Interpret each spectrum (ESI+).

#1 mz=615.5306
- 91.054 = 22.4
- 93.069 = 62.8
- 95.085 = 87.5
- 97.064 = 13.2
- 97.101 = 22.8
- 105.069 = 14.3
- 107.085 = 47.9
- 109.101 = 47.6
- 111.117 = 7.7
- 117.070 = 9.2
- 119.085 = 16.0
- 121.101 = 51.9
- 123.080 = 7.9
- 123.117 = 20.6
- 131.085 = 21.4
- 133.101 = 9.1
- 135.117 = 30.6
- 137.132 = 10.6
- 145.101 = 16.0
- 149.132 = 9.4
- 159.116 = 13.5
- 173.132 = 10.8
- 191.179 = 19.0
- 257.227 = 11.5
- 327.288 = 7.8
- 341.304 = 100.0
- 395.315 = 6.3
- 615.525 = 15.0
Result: Best ion formula, uncertain: C40H71O4+. Likely class: Glycerolipids. tR 51.1 min.
Assigned peaks: 395.315 = C24H43O4+; 341.304 = C21H41O3+; 327.288 = C20H39O3+; 257.227 = C19H29+; 191.179 = C14H23+; 173.132 = C13H17+; 159.116 = C12H15+; 149.132 = C11H17+; 145.101 = C11H13+; 137.132 = C10H17+; 135.117 = C10H15+; 133.101 = C10H13+; 131.085 = C10H11+; 123.117 = C9H15+; 123.080 = C8H11O+; 121.101 = C9H13+; 119.085 = C9H11+; 117.070 = C9H9+; 111.117 = C8H15+; 109.101 = C8H13+; 107.085 = C8H11+; 105.069 = C8H9+; 97.101 = C7H13+; 97.064 = C6H9O+; 95.085 = C7H11+; 93.069 = C7H9+; 91.054 = C7H7+

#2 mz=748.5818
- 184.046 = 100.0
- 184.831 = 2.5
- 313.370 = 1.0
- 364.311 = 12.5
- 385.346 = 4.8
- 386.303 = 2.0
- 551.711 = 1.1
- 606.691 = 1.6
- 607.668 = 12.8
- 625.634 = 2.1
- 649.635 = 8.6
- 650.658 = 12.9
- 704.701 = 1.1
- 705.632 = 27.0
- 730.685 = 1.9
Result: Best ion formula, uncertain: C41H83NO8P+. tR 56.8 min.

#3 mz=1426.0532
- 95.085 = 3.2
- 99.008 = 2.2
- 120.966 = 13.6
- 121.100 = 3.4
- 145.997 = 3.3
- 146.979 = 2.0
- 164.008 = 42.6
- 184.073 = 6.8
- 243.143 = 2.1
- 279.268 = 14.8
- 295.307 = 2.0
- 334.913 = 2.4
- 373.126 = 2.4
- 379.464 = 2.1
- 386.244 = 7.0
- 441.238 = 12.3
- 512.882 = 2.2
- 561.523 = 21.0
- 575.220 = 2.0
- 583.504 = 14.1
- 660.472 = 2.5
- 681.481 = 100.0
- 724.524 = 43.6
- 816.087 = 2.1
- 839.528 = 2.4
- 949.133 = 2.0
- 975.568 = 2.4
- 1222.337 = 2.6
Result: Best ion formula, uncertain: C78H152N2NaO14P2+. This ion alone may not settle the call. Much of the strong signal is not assigned to this ion. tR 57.9 min.

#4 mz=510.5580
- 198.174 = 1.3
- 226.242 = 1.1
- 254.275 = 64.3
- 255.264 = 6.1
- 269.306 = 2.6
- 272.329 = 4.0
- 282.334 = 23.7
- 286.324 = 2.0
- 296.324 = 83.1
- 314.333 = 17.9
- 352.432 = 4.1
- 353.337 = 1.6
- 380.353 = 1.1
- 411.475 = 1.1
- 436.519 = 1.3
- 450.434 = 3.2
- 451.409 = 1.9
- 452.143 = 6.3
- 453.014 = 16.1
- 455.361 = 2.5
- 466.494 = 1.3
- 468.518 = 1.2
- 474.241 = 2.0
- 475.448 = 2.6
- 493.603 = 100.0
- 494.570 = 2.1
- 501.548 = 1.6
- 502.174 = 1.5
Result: The ion is C34H72NO+. A better scan would help confirm this. Much of the strong signal is not assigned to this ion. tR 64.5 min.

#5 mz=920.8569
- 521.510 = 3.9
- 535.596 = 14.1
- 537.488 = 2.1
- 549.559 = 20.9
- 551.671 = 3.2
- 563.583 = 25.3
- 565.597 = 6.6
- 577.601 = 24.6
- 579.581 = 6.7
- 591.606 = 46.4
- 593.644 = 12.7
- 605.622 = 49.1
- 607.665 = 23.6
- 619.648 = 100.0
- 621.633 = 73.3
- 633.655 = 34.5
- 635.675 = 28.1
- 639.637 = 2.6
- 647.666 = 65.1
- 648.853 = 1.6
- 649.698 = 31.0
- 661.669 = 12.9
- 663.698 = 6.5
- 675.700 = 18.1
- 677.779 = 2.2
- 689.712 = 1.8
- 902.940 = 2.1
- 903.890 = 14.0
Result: Best ion formula, uncertain: C58H114NO6+. tR 73.0 min.

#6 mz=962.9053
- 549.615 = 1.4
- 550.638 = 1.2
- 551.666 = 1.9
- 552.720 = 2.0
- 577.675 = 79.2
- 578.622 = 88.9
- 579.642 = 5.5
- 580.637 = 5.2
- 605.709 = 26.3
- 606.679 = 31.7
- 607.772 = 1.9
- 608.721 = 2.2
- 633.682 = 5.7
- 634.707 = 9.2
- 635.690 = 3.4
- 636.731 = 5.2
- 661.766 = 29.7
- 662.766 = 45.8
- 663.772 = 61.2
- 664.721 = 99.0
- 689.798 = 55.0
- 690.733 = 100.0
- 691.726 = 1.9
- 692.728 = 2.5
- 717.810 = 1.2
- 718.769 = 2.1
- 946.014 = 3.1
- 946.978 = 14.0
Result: Best ion formula, uncertain: C61H120NO6+. tR 73.7 min.

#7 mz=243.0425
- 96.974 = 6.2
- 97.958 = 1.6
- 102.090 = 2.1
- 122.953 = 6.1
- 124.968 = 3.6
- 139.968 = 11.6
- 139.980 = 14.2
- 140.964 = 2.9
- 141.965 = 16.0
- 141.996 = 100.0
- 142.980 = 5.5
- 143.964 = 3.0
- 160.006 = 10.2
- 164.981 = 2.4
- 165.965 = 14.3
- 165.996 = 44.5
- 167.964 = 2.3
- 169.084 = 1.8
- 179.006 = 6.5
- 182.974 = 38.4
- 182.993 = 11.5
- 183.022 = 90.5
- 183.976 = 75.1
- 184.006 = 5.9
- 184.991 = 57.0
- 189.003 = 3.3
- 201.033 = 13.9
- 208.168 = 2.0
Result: Precursor loses C2H2O to 201.033, C2H4O2 to 183.022. tR 79.6 min.

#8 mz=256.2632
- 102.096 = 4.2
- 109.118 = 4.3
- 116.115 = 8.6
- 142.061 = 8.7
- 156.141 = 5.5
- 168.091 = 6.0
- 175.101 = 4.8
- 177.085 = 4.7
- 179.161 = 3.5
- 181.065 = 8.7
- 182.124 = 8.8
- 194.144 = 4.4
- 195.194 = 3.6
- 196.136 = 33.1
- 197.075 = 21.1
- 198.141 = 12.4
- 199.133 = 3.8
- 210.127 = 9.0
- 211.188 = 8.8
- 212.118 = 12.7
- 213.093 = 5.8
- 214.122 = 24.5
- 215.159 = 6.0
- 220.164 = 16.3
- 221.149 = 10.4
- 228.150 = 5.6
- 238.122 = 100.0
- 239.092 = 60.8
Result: Best ion formula, uncertain: C16H34NO+. A better scan would help confirm this. Much of the strong signal is not assigned to this ion. tR 84.5 min.

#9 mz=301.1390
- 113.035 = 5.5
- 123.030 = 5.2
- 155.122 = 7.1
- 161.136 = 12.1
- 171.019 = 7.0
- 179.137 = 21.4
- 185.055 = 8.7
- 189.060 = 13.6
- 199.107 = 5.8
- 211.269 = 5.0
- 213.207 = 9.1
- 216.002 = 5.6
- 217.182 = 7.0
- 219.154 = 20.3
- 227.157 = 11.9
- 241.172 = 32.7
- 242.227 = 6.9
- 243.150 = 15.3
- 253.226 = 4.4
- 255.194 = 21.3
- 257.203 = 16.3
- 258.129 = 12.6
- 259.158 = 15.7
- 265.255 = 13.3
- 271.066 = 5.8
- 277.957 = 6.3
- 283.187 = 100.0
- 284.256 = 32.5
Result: Best ion formula, uncertain: C16H22NaO4+. This ion alone may not settle the call. Much of the strong signal is not assigned to this ion. tR 84.9 min.

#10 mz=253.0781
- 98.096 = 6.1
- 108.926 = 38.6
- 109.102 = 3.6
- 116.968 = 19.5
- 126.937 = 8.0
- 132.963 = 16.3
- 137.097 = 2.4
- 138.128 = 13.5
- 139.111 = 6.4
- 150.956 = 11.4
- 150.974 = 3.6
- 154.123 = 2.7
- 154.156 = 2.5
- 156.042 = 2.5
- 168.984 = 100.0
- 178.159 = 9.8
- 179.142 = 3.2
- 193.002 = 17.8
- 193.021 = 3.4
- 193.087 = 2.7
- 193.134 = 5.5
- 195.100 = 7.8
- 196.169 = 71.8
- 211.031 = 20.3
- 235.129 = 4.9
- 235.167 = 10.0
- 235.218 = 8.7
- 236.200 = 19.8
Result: Low-mass fragments fit 98.096 C6H12N+. tR 87.6 min.

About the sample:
Organism or sample type: Homo sapiens
MS platform: LTQ Orbitrap Velos
Preparation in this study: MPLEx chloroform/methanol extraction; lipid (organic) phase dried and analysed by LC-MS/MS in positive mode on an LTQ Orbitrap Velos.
Material: Calu-3 2B4 cells
Method: lipidomics, positive mode
Treatment: icMERS-CoV infection
Time: 12 hours
Project: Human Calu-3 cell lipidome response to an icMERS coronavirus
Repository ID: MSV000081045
